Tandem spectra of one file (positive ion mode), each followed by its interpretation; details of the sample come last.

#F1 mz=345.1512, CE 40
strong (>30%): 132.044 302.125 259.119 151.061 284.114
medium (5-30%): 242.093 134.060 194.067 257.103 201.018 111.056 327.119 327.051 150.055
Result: Fragments with one fitting formula: 111.056 C5H7N2O+. The spectrum may be mixed. RT 294 s.

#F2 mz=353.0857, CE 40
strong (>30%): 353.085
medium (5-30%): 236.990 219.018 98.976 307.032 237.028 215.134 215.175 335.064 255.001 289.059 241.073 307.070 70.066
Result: Fragments with one fitting formula: 70.066 C4H8N+. The spectrum may be mixed. RT 295 s.

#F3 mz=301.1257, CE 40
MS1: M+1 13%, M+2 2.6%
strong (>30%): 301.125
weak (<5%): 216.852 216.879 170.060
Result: The ion is C12H22NaO7+. Possibly formed in the source. RT 296 s.

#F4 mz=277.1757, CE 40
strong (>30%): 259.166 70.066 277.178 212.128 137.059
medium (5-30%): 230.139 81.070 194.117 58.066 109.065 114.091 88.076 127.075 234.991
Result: Formula candidates: C12H25N2O5+ 0.96. The first would be C12H24N2O5 as [M+H]+. Under C12H25N2O5+: assigned ions: 259.166 C12H23N2O4+, 230.139 C11H20NO4+, 212.128 C11H18NO3+, 194.117 C11H16NO2+, 137.059 C8H9O2+, 127.075 C7H11O2+, 114.091 C6H12NO+, 109.065 C7H9O+, 88.076 C4H10NO+, 81.070 C6H9+, 70.066 C4H8N+, 58.066 C3H8N+. Losses from the precursor: H2O to 259.166. The spectrum may be mixed. RT 296 s.

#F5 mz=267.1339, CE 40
strong (>30%): 177.055 [C10H9O3+ loss of C3H10N2O] 124.039 [C6H6NO2+ loss of C7H13NO2] 267.133 [precursor] 213.760 163.039 [C9H7O3+ loss of C4H12N2O] 136.062 120.081 [C8H10N+ loss of C5H9NO4] 153.055 [C8H9O3+ loss of C5H10N2O]
medium (5-30%): 194.011 147.044 [C9H7O2+ loss of C4H12N2O2] 207.065 [C11H11O4+ loss of C2H8N2] 249.124 [C13H17N2O3+ loss of H2O] 105.103 [C4H13N2O+ loss of C9H6O3] 222.007
Result: Best ion formula, uncertain: C13H19N2O4+. This spectrum alone may not be enough to confirm it. (p = 0.66) The spectrum may be mixed. RT 297 s.

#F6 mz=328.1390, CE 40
strong (>30%): 310.128 [C15H20NO6+ loss of H2O] 70.066 [C4H8N+] 328.142 [precursor] 142.086 [C7H12NO2+ loss of C8H10O5] 120.081 [C8H10N+] 124.076 [C7H10NO+] 292.118 [C15H18NO5+ loss of 2 H2O]
medium (5-30%): 132.081 [C9H10N+ loss of C6H12O7] 269.150 264.123 [C14H18NO4+ loss of CH2O2 + H2O] 98.097 [C6H12N+] 223.144 96.081 [C6H10N+] 195.149
Result: Best ion formula, uncertain: C15H22NO7+. (p = 0.89) The spectrum may be mixed. RT 297 s.

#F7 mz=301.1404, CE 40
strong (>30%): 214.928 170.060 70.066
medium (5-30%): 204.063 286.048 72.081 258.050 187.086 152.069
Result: Fragments with one fitting formula: 72.081 C4H10N+, 70.066 C4H8N+. The spectrum may be mixed. RT 297 s.

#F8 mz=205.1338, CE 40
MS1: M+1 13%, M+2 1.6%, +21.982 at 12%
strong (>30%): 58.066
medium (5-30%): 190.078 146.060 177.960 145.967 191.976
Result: Formula candidates: C12H17N2O+ 0.67. The first would be C12H16N2O as [M+H]+. Under C12H17N2O+: fragments: 146.060 C9H8NO+, 58.066 C3H8N+. RT 297 s.

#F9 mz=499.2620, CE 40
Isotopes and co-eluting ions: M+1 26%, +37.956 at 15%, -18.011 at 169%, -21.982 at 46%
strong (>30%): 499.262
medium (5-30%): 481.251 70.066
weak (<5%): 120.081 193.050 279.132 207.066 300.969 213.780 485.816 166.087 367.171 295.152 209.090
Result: Losses from the precursor: H2O to 481.251. Fragments with one fitting formula: 166.087 C9H12NO2+, 120.081 C8H10N+, 70.066 C4H8N+. RT 298 s.

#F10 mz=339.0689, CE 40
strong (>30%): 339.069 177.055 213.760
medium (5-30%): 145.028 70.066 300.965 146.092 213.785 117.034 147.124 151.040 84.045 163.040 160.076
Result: Fragments with one fitting formula: 147.124 C5H15N4O+, 146.092 C5H12N3O2+, 84.045 C4H6NO+, 70.066 C4H8N+. The spectrum may be mixed. RT 298 s.

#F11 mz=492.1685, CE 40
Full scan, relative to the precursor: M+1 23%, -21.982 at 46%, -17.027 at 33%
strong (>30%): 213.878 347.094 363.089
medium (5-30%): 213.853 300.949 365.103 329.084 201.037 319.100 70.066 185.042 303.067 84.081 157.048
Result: Fragments with one fitting formula: 84.081 C5H10N+, 70.066 C4H8N+. RT 298 s.

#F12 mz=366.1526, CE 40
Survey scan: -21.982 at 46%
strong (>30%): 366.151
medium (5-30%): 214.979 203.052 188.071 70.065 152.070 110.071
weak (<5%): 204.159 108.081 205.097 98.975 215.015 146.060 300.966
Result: Fragments with one fitting formula: 110.071 C5H8N3+, 108.081 C7H10N+, 70.065 C4H8N+. RT 298 s.

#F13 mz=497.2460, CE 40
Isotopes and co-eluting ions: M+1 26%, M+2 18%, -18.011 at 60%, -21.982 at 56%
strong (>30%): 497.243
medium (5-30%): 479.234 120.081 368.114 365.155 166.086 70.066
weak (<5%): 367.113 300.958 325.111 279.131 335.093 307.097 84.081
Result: Fragments with one fitting formula: 120.081 C8H10N+, 84.081 C5H10N+, 70.066 C4H8N+. RT 299 s.

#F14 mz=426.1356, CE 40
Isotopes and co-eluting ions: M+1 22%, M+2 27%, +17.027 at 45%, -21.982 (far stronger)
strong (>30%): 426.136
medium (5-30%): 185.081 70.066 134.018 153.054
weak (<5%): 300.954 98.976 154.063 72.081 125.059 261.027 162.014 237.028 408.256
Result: Fragments with one fitting formula: 72.081 C4H10N+, 70.066 C4H8N+. RT 300 s.

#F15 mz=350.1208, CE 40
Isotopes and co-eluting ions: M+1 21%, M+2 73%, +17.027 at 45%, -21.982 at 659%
strong (>30%): 350.124 [precursor]
medium (5-30%): 188.070 [C11H10NO2+ loss of C4H11NaO5] 230.079 [C11H13NNaO3+ loss of C4H8O4] 70.066 [C4H8N+] 300.953 291.131 143.031 [C4H8NaO4+]
weak (<5%): 110.060 [C6H8NO+] 171.065 [C8H11O4+ loss of C7H10NNaO3] 300.992 201.061 263.137 84.081 [C5H10N+] 120.081 [C8H10N+]
Result: Best ion formula, uncertain: C15H21NNaO7+. (p = 0.83). RT 301 s.

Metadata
Organism or sample type: Triticum aestivum
Mass spectrometer: Thermo Q Exactive HF-X Orbitrap
Method: positive polarity, C18
Strain: Zhoumai 22
Extract: 80% methanol
Material: grain
Sample: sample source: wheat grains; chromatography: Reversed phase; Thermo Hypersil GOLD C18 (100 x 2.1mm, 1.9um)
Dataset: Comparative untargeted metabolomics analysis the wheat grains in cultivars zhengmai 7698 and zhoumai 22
